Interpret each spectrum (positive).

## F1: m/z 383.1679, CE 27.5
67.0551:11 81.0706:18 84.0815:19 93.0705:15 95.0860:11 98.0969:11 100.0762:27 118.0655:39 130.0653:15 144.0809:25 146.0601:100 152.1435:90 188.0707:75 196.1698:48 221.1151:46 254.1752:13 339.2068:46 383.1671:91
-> Losses from the precursor: C6H10O5 to 221.1151. Fragments with one fitting formula: 152.1435 C10H18N+, 144.0809 C10H10N+, 130.0653 C9H8N+, 118.0655 C8H8N+, 100.0762 C5H10NO+, 98.0969 C6H12N+, 95.0860 C7H11+.

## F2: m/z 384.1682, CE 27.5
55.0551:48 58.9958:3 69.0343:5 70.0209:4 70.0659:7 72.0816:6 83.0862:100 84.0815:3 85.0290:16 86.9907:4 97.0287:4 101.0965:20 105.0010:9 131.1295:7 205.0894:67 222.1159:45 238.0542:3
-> C15H30NO8S+; most likely C15H29NO8S as [M+H]+. No structure assigned.
Ranked candidates for C15H29NO8S [M+H]+: NC(CSCCCCCCOC1OC(CO)C(O)C(O)C1O)C(=O)O (in silico), p=18%; something else, p=82%
Fragment ions: 55.0551 C4H7+; 69.0343 C4H5O+; 70.0659 C4H8N+; 72.0816 C4H10N+; 83.0862 C6H11+; 85.0290 C4H5O2+; 86.9907 C3H3OS+; 97.0287 C5H5O2+; 101.0965 C6H13O+; 105.0010 C3H5O2S+; 205.0894 C9H17O3S+; 222.1159 C9H20NO3S+

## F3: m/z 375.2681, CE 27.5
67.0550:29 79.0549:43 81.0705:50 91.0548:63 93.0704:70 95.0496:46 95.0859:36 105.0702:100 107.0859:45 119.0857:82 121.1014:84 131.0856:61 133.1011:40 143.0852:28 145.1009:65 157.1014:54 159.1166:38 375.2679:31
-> Best ion formula, uncertain: C27H35O+.
Ranked candidates: 3-hydroxy-10'-apo-alpha-carotenal, CC(C=CC=O)=CC=CC=C(C)C=CC=C(C)C=CC1C(C)=CC(O)CC1(C)C as [M+H-H2O]+, p=13%; CC(C=CC=O)=CC=CC=C(C)C=CC=C(C)C=CC1C(C)=CC=CC1(C)C as [M+H]+ (in silico), p=9%; something else, p=78%
Fragment ions: 67.0550 C5H7+; 79.0549 C6H7+; 81.0705 C6H9+; 91.0548 C7H7+; 93.0704 C7H9+; 95.0496 C6H7O+; 95.0859 C7H11+; 105.0702 C8H9+; 107.0859 C8H11+; 119.0857 C9H11+; 121.1014 C9H13+; 131.0856 C10H11+; 133.1011 C10H13+; 143.0852 C11H11+; 145.1009 C11H13+; 157.1014 C12H13+; 159.1166 C12H15+; 375.2679 C27H35O+ precursor

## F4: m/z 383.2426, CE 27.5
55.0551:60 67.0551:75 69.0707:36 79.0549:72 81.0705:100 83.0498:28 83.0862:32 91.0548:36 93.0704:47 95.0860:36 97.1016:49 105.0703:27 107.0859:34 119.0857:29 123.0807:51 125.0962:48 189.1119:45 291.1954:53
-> Fragments with one fitting formula: 125.0962 C8H13O+, 123.0807 C8H11O+, 119.0857 C9H11+, 107.0859 C8H11+, 105.0703 C8H9+, 97.1016 C7H13+, 95.0860 C7H11+, 93.0704 C7H9+, 91.0548 C7H7+. Often a marker: 91.0548 (benzyl or tropylium); isomers are possible.

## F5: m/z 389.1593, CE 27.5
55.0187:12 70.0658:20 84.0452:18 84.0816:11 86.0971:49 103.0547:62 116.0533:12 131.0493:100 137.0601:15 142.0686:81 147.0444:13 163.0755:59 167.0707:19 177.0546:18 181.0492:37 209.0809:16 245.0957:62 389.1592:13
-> Fragments with one fitting formula: 167.0707 C9H11O3+, 137.0601 C8H9O2+, 103.0547 C8H7+.

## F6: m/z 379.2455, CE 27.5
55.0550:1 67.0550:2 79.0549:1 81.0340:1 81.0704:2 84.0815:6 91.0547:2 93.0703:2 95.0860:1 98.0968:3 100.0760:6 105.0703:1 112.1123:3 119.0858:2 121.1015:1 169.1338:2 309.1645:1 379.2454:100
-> Fragments with one fitting formula: 169.1338 C9H17N2O+, 121.1015 C9H13+, 119.0858 C9H11+, 112.1123 C7H14N+, 105.0703 C8H9+, 100.0760 C5H10NO+, 98.0968 C6H12N+, 95.0860 C7H11+, 93.0703 C7H9+, 91.0547 C7H7+, 81.0704 C6H9+, 81.0340 C5H5O+. Often a marker: 91.0547 (benzyl or tropylium); isomers are possible.

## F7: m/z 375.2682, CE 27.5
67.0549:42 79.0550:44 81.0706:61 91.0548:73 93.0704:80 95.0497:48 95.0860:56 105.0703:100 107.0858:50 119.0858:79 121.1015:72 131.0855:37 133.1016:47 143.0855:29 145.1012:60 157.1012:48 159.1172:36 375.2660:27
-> Best ion formula, uncertain: C27H35O+.
Ranked candidates: 3-hydroxy-10'-apo-alpha-carotenal, CC(C=CC=O)=CC=CC=C(C)C=CC=C(C)C=CC1C(C)=CC(O)CC1(C)C as [M+H-H2O]+, p=13%; CC(C=CC=O)=CC=CC=C(C)C=CC=C(C)C=CC1C(C)=CC=CC1(C)C as [M+H]+ (in silico), p=9%; something else, p=78%
Fragment ions: 67.0549 C5H7+; 79.0550 C6H7+; 81.0706 C6H9+; 91.0548 C7H7+; 93.0704 C7H9+; 95.0497 C6H7O+; 95.0860 C7H11+; 105.0703 C8H9+; 107.0858 C8H11+; 119.0858 C9H11+; 121.1015 C9H13+; 131.0855 C10H11+; 133.1016 C10H13+; 143.0855 C11H11+; 145.1012 C11H13+; 157.1012 C12H13+; 159.1172 C12H15+; 375.2660 C27H35O+ precursor

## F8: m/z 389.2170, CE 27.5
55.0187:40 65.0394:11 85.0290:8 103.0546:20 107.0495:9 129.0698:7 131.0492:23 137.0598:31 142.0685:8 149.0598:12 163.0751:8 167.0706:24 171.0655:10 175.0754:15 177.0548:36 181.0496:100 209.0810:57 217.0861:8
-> Best ion formula, uncertain: C19H33O8+.
Fragment ions: 55.0187 C3H3O+; 65.0394 C5H5+; 85.0290 C4H5O2+; 103.0546 C8H7+; 107.0495 C7H7O+; 129.0698 C10H9+; 131.0492 C9H7O+; 137.0598 C8H9O2+; 149.0598 C9H9O2+; 163.0751 C10H11O2+; 167.0706 C9H11O3+; 171.0655 C8H11O4+; 175.0754 C11H11O2+; 177.0548 C10H9O3+; 181.0496 C9H9O4+; 209.0810 C11H13O4+

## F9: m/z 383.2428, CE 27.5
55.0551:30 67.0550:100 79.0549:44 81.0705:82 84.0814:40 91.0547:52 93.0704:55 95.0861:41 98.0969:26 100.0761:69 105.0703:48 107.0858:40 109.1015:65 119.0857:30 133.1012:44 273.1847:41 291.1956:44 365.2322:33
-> Losses from the precursor: H2O to 365.2322. Fragments with one fitting formula: 133.1012 C10H13+, 119.0857 C9H11+, 109.1015 C8H13+, 107.0858 C8H11+, 105.0703 C8H9+, 100.0761 C5H10NO+, 98.0969 C6H12N+, 95.0861 C7H11+, 93.0704 C7H9+, 91.0547 C7H7+. Often a marker: 91.0547 (benzyl or tropylium); isomers are possible.

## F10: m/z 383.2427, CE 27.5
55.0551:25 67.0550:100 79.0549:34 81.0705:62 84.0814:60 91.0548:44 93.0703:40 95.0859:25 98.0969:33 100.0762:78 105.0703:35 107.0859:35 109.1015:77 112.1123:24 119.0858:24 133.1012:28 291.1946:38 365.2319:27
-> Losses from the precursor: H2O to 365.2319. Fragments with one fitting formula: 133.1012 C10H13+, 119.0858 C9H11+, 112.1123 C7H14N+, 109.1015 C8H13+, 107.0859 C8H11+, 105.0703 C8H9+, 100.0762 C5H10NO+, 98.0969 C6H12N+, 95.0859 C7H11+, 93.0703 C7H9+, 91.0548 C7H7+. Often a marker: 91.0548 (benzyl or tropylium); isomers are possible.

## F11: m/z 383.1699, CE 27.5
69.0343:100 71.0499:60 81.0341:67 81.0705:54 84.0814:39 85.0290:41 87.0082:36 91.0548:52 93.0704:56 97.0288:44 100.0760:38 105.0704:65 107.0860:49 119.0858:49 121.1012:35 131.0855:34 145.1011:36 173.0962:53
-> Fragments with one fitting formula: 145.1011 C11H13+, 131.0855 C10H11+, 121.1012 C9H13+, 119.0858 C9H11+, 107.0860 C8H11+, 105.0704 C8H9+, 100.0760 C5H10NO+, 97.0288 C5H5O2+, 93.0704 C7H9+, 91.0548 C7H7+, 87.0082 C3H3O3+, 85.0290 C4H5O2+. Often a marker: 91.0548 (benzyl or tropylium); isomers are possible.

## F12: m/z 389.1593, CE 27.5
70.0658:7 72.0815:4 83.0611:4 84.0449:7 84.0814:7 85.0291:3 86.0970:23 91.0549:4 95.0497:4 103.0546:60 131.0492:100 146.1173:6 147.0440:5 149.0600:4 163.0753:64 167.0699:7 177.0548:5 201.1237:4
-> Fragments with one fitting formula: 146.1173 C7H16NO2+, 103.0546 C8H7+, 84.0449 C4H6NO+.

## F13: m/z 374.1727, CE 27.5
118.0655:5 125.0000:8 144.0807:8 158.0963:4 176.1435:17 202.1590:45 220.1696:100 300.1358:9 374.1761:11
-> Formula candidates: C17H29NO6P+, score 0.54; C22H25NNaO3+, score 0.09. Under C17H29NO6P+: assigned ions: 300.1358 C14H23NO4P+, 220.1696 C14H22NO+, 202.1590 C14H20N+, 176.1435 C12H18N+, 144.0807 C10H10N+, 125.0000 C2H6O4P+, 118.0655 C8H8N+.

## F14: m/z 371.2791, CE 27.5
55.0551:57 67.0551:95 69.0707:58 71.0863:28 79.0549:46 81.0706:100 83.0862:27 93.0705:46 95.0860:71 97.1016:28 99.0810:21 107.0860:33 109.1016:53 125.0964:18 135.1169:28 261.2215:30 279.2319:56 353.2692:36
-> The ion is C21H39O5+.
Fragment ions: 55.0551 C4H7+; 67.0551 C5H7+; 69.0707 C5H9+; 71.0863 C5H11+; 79.0549 C6H7+; 81.0706 C6H9+; 83.0862 C6H11+; 93.0705 C7H9+; 95.0860 C7H11+; 97.1016 C7H13+; 99.0810 C6H11O+; 107.0860 C8H11+; 109.1016 C8H13+; 125.0964 C8H13O+; 135.1169 C10H15+; 261.2215 C18H29O+; 279.2319 C18H31O2+ loss of C3H8O3; 353.2692 C21H37O4+ loss of H2O

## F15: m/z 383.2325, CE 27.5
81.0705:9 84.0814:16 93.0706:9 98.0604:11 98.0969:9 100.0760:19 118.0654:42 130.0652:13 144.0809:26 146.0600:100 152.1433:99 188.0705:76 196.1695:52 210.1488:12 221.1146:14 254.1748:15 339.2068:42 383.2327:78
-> C23H31N2O3+; most likely C23H30N2O3 as [M+H]+. No structure assigned.
Fragment ions: 81.0705 C6H9+; 84.0814 C5H10N+; 93.0706 C7H9+; 98.0604 C5H8NO+; 98.0969 C6H12N+; 100.0760 C5H10NO+; 118.0654 C8H8N+; 130.0652 C9H8N+; 144.0809 C10H10N+; 146.0600 C9H8NO+; 152.1433 C10H18N+; 188.0705 C11H10NO2+; 196.1695 C12H22NO+; 210.1488 C12H20NO2+; 254.1748 C14H24NO3+; 339.2068 C21H27N2O2+ loss of C2H4O; 383.2327 C23H31N2O3+ precursor

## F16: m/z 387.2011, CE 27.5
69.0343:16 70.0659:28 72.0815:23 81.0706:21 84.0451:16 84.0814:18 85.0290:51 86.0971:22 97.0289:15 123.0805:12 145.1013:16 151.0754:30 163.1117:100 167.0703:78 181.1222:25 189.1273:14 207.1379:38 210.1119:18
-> Losses from the precursor: C6H12O6 to 207.1379. Fragments with one fitting formula: 163.1117 C11H15O+, 151.0754 C9H11O2+, 145.1013 C11H13+, 123.0805 C8H11O+, 97.0289 C5H5O2+.

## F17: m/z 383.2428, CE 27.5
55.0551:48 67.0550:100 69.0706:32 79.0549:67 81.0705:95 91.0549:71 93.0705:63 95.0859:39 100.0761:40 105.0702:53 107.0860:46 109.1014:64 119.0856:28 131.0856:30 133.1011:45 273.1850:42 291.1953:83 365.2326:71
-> Losses from the precursor: H2O to 365.2326. Fragments with one fitting formula: 133.1011 C10H13+, 131.0856 C10H11+, 119.0856 C9H11+, 109.1014 C8H13+, 107.0860 C8H11+, 105.0702 C8H9+, 100.0761 C5H10NO+, 95.0859 C7H11+, 93.0705 C7H9+.

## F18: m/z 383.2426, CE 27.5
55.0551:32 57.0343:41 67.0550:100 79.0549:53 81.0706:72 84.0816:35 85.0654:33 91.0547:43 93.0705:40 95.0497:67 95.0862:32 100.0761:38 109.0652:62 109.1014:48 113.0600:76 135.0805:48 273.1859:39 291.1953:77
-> Fragments with one fitting formula: 135.0805 C9H11O+, 113.0600 C6H9O2+, 109.1014 C8H13+, 109.0652 C7H9O+, 100.0761 C5H10NO+, 95.0497 C6H7O+, 91.0547 C7H7+. Often a marker: 91.0547 (benzyl or tropylium); isomers are possible.

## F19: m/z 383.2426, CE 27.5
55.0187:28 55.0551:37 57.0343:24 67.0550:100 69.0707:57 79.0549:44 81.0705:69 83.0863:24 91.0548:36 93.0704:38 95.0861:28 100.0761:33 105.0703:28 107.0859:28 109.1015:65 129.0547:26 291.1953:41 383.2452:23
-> Fragments with one fitting formula: 129.0547 C6H9O3+, 109.1015 C8H13+, 107.0859 C8H11+, 105.0703 C8H9+, 100.0761 C5H10NO+, 93.0704 C7H9+, 91.0548 C7H7+. Often a marker: 91.0548 (benzyl or tropylium); isomers are possible.

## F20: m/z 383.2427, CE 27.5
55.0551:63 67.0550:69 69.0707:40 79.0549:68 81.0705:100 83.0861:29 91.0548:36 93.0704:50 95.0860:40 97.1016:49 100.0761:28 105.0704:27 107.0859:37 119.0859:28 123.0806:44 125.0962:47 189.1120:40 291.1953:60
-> Fragments with one fitting formula: 125.0962 C8H13O+, 123.0806 C8H11O+, 119.0859 C9H11+, 107.0859 C8H11+, 105.0704 C8H9+, 100.0761 C5H10NO+, 97.1016 C7H13+, 95.0860 C7H11+, 93.0704 C7H9+, 91.0548 C7H7+, 83.0861 C6H11+. Often a marker: 91.0548 (benzyl or tropylium); isomers are possible.

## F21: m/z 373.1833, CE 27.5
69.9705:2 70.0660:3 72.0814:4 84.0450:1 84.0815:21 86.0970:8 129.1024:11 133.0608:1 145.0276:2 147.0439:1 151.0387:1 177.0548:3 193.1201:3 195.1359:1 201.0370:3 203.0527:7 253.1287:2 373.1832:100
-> Losses from the precursor: C6H12O6 to 193.1201. Fragments with one fitting formula: 151.0387 C8H7O3+, 129.1024 C6H13N2O+.

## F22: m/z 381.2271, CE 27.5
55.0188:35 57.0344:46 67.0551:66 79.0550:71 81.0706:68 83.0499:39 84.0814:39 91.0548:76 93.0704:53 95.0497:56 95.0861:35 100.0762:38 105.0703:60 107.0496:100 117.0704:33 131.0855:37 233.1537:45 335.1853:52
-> Losses from the precursor: C2H6O to 335.1853. Fragments with one fitting formula: 131.0855 C10H11+, 117.0704 C9H9+, 107.0496 C7H7O+, 105.0703 C8H9+, 100.0762 C5H10NO+, 95.0861 C7H11+, 95.0497 C6H7O+, 93.0704 C7H9+, 91.0548 C7H7+. Often a marker: 91.0548 (benzyl or tropylium); isomers are possible.

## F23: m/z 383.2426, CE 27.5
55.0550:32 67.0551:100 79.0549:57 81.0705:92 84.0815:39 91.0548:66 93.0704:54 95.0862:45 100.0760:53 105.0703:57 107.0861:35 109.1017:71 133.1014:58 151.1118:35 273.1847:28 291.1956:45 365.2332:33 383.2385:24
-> Losses from the precursor: H2O to 365.2332. Fragments with one fitting formula: 151.1118 C10H15O+, 133.1014 C10H13+, 109.1017 C8H13+, 107.0861 C8H11+, 105.0703 C8H9+, 100.0760 C5H10NO+, 93.0704 C7H9+, 91.0548 C7H7+. Often a marker: 91.0548 (benzyl or tropylium); isomers are possible.

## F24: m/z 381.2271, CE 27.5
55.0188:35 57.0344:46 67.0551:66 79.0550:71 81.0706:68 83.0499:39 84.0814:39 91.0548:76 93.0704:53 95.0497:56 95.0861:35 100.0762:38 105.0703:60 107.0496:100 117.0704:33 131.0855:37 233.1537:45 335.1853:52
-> Losses from the precursor: C2H6O to 335.1853. Fragments with one fitting formula: 131.0855 C10H11+, 117.0704 C9H9+, 107.0496 C7H7O+, 105.0703 C8H9+, 100.0762 C5H10NO+, 95.0861 C7H11+, 95.0497 C6H7O+, 93.0704 C7H9+, 91.0548 C7H7+. Often a marker: 91.0548 (benzyl or tropylium); isomers are possible.

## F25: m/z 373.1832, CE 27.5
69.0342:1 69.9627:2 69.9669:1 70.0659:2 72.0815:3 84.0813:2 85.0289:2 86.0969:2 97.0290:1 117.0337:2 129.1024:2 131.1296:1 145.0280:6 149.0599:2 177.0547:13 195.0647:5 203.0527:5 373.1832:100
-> Fragments with one fitting formula: 131.1296 C5H15N4+, 129.1024 C6H13N2O+, 86.0969 C5H12N+, 85.0289 C4H5O2+, 84.0813 C5H10N+. Often a marker: 84.0813 (lysine or pipecolate immonium); isomers are possible.

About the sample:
Study organism: Albizia julibrissin
MS platform: Q Exactive
Study: Reference metabolome of Albizia julibrissin, several tissues, redundant spectra removed
